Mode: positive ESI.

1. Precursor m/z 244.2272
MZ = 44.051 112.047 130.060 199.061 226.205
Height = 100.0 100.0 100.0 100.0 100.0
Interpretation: Ion formula probably C14H30NO2+. Much of the strong signal is not assigned to this ion. The spectrum may be mixed. Observed at 157 s.

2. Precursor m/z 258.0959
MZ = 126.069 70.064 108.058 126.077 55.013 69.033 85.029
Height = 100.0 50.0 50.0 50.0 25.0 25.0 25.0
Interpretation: Ion formula probably C9H17NNaO6+. This ion alone may not settle the call. Observed at 157 s.

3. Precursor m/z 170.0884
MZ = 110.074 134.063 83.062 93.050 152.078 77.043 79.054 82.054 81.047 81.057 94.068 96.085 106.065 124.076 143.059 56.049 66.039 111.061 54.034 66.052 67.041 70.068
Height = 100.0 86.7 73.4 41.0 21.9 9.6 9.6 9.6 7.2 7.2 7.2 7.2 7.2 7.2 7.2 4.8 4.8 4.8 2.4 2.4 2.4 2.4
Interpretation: Precursor loses H2O to 152.078. Observed at 158 s.

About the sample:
Organism: Homo sapiens
MS platform: ABI Sciex 6600 TripleTOF
Study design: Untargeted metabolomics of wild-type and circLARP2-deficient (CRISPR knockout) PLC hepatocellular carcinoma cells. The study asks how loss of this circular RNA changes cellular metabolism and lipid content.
Genotype: wild type
Strain: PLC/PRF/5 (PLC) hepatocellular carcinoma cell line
Material: Cultured cells
Run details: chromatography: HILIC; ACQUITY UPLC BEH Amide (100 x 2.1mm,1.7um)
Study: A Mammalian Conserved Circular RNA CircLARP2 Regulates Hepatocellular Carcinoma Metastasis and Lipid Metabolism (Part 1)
